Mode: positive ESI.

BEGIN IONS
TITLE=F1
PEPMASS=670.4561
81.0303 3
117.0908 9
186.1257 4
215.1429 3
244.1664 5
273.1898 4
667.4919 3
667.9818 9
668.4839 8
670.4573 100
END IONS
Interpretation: Formula: undetermined. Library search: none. RT = 7.8 min

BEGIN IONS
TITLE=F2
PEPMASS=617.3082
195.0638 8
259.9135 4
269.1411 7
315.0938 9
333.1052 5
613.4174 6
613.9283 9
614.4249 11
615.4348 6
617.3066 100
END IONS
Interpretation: Formula: undetermined. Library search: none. RT = 7.4 min

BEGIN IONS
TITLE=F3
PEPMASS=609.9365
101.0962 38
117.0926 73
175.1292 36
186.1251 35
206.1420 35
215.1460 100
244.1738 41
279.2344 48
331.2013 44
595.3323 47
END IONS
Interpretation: By mass alone: 101.0962 C6H13O+. Formula: undetermined. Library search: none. RT = 7.4 min

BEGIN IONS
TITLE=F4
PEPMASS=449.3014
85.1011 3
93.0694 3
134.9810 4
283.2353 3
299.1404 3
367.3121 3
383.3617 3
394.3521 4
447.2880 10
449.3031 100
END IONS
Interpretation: By mass alone: 93.0694 C7H9+, 85.1011 C6H13+. Formula: undetermined. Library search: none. RT = 7.1 min

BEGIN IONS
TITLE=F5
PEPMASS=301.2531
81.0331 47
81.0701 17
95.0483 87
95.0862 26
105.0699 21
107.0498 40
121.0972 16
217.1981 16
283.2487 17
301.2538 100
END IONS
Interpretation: Best ion formula, uncertain: C21H33O+. Confidence 0.86. RT = 7.1 min.
Peak assignments: 301.2538: precursor | 107.0498: C7H7O+ | 105.0699: C8H9+ | 95.0862: C7H11+ | 95.0483: C6H7O+ | 81.0701: C6H9+ | 81.0331: C5H5O+
Candidates for C21H32O [M+H]+, with the chance of each: Allylestrenol, C=CCC1(O)CCC2C3CCC4=CCCCC4C3CCC21C, p=0.30 | 3-[(9E,12E)-pentadeca-9,12-dienyl]phenol, CCC=CCC=CCCCCCCCCc1cccc(O)c1, p=0.05 | not listed, p=0.65

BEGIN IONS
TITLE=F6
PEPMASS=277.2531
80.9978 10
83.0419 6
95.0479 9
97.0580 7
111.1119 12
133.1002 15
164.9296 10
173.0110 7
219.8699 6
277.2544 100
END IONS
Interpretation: Composition C19H33O+; not identified further. This scan alone may not settle the call. RT = 7.4 min

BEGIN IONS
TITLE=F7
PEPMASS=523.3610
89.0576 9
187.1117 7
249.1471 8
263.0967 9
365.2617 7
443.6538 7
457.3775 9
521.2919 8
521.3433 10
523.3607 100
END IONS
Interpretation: Best ion formula, uncertain: C30H51O7+. This scan alone may not settle the call. RT = 7.7 min

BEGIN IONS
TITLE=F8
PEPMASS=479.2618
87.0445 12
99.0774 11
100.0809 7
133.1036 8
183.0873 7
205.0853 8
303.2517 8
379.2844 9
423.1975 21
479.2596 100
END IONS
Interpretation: C24H40NaO8+; most likely C24H40O8 as [M+Na]+. No structure assigned. RT = 7.4 min

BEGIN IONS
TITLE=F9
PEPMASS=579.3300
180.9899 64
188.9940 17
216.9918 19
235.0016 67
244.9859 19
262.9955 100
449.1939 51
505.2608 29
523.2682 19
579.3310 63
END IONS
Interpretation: Best ion formula, uncertain: C28H52O10P+. Confidence 0.67. RT = 7.3 min.
Peak assignments: 579.3310: precursor | 523.2682: C24H44O10P+ | 449.1939: C20H34O9P+ | 262.9955: C8H8O8P+ | 244.9859: C8H6O7P+ | 235.0016: C7H8O7P+ | 180.9899: C4H6O6P+

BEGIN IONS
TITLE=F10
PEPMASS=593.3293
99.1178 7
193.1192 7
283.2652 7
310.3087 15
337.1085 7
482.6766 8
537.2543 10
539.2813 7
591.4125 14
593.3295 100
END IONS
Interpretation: By mass alone: 99.1178 C7H15+. Formula: undetermined. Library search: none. RT = 7.9 min

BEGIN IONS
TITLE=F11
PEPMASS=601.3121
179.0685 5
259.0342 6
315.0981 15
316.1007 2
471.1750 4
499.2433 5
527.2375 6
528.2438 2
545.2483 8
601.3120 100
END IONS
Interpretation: C28H51NaO10P+; most likely C28H51O10P as [M+Na]+. No structure assigned. Confidence 0.84. RT = 7.3 min.
Peak assignments: 601.3120: precursor | 545.2483: C24H43NaO10P+ | 527.2375: C24H41NaO9P+ | 499.2433: C23H41NaO8P+ | 471.1750: C20H33NaO9P+ | 315.0981: C12H21NaO6P+ | 259.0342: C8H13NaO6P+ | 179.0685: C8H12NaO3+

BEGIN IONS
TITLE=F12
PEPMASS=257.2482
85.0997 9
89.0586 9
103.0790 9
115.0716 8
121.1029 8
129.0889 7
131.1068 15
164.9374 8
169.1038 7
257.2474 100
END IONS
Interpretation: C16H33O2+; most likely C16H32O2 as [M+H]+. No structure assigned. RT = 7.5 min

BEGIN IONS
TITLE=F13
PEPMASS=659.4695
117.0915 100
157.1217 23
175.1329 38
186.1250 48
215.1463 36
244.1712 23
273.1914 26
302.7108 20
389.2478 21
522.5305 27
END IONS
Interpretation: By mass alone: 117.0915 C6H13O2+. Formula: undetermined. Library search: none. RT = 7.8 min

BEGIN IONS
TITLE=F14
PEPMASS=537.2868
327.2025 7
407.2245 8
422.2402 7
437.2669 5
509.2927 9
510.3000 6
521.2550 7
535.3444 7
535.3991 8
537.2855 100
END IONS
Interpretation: Best ion formula, uncertain: C33H37N4O3+. This scan alone may not settle the call. RT = 7.1 min

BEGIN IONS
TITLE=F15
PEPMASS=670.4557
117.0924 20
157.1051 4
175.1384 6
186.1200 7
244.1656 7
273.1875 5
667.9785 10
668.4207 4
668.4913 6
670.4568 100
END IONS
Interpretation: Formula: undetermined. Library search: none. RT = 7.8 min

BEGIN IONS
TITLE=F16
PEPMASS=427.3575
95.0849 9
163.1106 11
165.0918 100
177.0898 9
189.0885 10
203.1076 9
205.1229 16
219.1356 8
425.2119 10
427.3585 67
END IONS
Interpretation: C29H47O2+; most likely C29H46O2 as [M+H]+. No structure assigned. Class: Prenol lipids. Confidence 0.85. RT = 7.4 min.
Peak assignments: 427.3585: precursor | 205.1229: C13H17O2+ | 203.1076: C13H15O2+ | 165.0918: C10H13O2+ | 95.0849: C7H11+
Candidates for C29H46O2 [M+H]+, with the chance of each: CC(C)=CCCC(C)=CCCC(C)CCCC1(C)CCc2c(C)c(O)c(C)c(C)c2O1, p=0.38 | C=CC(C(C)CCC=C(C)CCCC(C)C)C1(C)CCc2c(C)c(O)c(C)c(C)c2O1, p=0.08 | Cc1c(C)c2c(c(C)c1O)CCC(C)(CCCC(C)CC=CC(C)C=CCC(C)C)O2, p=0.07 | CC(C)=CCCC(C)CCCC(C)=CCCC1(C)CCc2c(C)c(O)c(C)c(C)c2O1 (in silico), p=0.03 | not listed, p=0.44

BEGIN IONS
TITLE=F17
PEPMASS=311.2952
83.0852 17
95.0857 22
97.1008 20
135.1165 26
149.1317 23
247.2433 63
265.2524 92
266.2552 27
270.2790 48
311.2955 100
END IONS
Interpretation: C20H39O2+; most likely C20H38O2 as [M+H]+. No structure assigned. Confidence 0.88. RT = 7.5 min.
Peak assignments: 311.2955: precursor | 265.2524: C18H33O+ | 247.2433: C18H31+ | 135.1165: C10H15+ | 97.1008: C7H13+ | 95.0857: C7H11+ | 83.0852: C6H11+

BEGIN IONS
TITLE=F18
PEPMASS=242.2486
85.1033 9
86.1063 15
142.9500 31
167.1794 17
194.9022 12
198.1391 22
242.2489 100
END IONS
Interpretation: Best ion formula, uncertain: C15H32NO+. This scan alone may not settle the call. RT = 7.5 min

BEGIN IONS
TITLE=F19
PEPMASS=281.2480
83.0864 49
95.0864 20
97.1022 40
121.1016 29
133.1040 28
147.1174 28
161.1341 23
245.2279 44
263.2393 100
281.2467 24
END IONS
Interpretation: Composition C18H33O2+; not identified further. This scan alone may not settle the call. RT = 7.2 min

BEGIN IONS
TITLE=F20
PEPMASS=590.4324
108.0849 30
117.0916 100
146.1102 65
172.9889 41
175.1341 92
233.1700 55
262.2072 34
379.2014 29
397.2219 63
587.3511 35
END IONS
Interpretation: By mass alone: 117.0916 C6H13O2+. Formula: undetermined. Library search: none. RT = 7.4 min

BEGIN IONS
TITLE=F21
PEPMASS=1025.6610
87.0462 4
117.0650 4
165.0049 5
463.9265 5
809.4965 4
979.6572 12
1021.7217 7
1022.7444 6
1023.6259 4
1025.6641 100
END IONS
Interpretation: Mass differences fit CH2O2 to 979.6572. Formula: undetermined. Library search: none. RT = 7.5 min

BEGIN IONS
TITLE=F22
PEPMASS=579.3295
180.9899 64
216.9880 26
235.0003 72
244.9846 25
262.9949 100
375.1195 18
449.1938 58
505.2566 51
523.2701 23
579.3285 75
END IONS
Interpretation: Best ion formula, uncertain: C28H52O10P+. Confidence 0.67. RT = 7.3 min.
Peak assignments: 579.3285: precursor | 505.2566: C24H42O9P+ | 449.1938: C20H34O9P+ | 262.9949: C8H8O8P+ | 244.9846: C8H6O7P+ | 235.0003: C7H8O7P+ | 180.9899: C4H6O6P+

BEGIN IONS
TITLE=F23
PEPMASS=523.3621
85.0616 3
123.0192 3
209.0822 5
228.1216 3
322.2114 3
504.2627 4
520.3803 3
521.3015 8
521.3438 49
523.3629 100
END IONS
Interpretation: Best ion formula, uncertain: C30H51O7+. This scan alone may not settle the call. RT = 7.7 min

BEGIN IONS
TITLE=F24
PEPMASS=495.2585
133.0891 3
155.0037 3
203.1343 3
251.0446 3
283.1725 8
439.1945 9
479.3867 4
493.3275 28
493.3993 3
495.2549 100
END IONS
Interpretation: Formula: undetermined. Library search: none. RT = 7.1 min

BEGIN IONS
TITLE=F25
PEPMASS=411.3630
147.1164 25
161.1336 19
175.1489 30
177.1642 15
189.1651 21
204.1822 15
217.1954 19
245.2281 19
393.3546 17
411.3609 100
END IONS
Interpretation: Composition C29H47O+; not identified further. RT = 7.2 min

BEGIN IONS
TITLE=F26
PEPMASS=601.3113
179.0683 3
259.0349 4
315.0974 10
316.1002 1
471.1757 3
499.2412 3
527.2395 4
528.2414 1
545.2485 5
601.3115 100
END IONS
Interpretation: C28H51NaO10P+; most likely C28H51O10P as [M+Na]+. No structure assigned. Confidence 0.84. RT = 7.3 min.
Peak assignments: 601.3115: precursor | 545.2485: C24H43NaO10P+ | 527.2395: C24H41NaO9P+ | 471.1757: C20H33NaO9P+ | 315.0974: C12H21NaO6P+ | 259.0349: C8H13NaO6P+ | 179.0683: C8H12NaO3+

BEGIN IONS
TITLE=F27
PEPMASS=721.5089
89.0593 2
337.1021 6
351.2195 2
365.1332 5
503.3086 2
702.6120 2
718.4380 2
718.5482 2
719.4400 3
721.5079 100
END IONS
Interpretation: Best ion formula, uncertain: C36H74NaO12+. This ion alone may not settle the call. RT = 7.1 min

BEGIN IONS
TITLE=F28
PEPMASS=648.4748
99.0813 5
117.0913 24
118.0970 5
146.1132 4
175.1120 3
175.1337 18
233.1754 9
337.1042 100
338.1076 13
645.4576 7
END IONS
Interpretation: By mass alone: 117.0913 C6H13O2+, 99.0813 C6H11O+. Formula: undetermined. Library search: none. RT = 7.8 min

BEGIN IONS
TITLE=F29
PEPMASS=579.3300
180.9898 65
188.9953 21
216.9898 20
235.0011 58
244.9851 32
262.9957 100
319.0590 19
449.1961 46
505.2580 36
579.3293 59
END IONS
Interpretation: Best ion formula, uncertain: C28H52O10P+. Confidence 0.67. RT = 7.3 min.
Peak assignments: 579.3293: precursor | 505.2580: C24H42O9P+ | 449.1961: C20H34O9P+ | 262.9957: C8H8O8P+ | 244.9851: C8H6O7P+ | 235.0011: C7H8O7P+ | 216.9898: C7H6O6P+ | 188.9953: C6H6O5P+ | 180.9898: C4H6O6P+

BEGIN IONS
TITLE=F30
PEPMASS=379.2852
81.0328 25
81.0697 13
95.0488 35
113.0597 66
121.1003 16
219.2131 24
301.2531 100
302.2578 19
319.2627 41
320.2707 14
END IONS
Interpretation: Tentatively Persenone A, CCCCCC=CCC=CCCCCCC=CC(=O)CC(O)COC(C)=O or a related isomer (C23H38O4, [M+H]+). Confidence 0.51. RT = 7.1 min.
Peak assignments: 320.2707: C21H36O2+• | 319.2627: C21H35O2+ | 301.2531: C21H33O+ | 113.0597: C6H9O2+ | 95.0488: C6H7O+ | 81.0697: C6H9+ | 81.0328: C5H5O+
Candidates for C23H38O4 [M+H]+, with the chance of each: Persenone A, CCCCCC=CCC=CCCCCCC=CC(=O)CC(O)COC(C)=O, p=0.51 | not listed, p=0.49

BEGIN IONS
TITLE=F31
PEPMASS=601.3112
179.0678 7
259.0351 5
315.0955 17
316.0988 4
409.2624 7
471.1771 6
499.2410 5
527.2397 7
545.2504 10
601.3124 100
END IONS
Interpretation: C28H51NaO10P+; most likely C28H51O10P as [M+Na]+. No structure assigned. This scan alone may not settle the call. Confidence 0.79. RT = 7.3 min.
Peak assignments: 601.3124: precursor | 545.2504: C24H43NaO10P+ | 527.2397: C24H41NaO9P+ | 471.1771: C20H33NaO9P+ | 259.0351: C8H13NaO6P+ | 179.0678: C8H12NaO3+

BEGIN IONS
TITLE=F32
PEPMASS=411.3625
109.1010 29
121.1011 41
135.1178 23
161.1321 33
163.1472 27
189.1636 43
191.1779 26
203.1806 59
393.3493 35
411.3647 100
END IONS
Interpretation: Composition C29H47O+; not identified further. RT = 7.2 min

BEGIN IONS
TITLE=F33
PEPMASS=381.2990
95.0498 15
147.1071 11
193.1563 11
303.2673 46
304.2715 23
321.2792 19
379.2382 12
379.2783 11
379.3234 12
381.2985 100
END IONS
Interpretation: Best ion formula, uncertain: C23H41O4+. This scan alone may not settle the call. RT = 7.5 min

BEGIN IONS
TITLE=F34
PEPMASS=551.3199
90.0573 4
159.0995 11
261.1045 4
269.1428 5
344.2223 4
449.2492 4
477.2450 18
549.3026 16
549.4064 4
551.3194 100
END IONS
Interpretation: Best ion formula, uncertain: C28H48NaO9+. This ion alone may not settle the call. RT = 7.5 min

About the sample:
Species: Homo sapiens
MS platform: maXis
Material: feces
Dataset: Danone fermentation study
Tags: fecal, fermentation, fermented foods
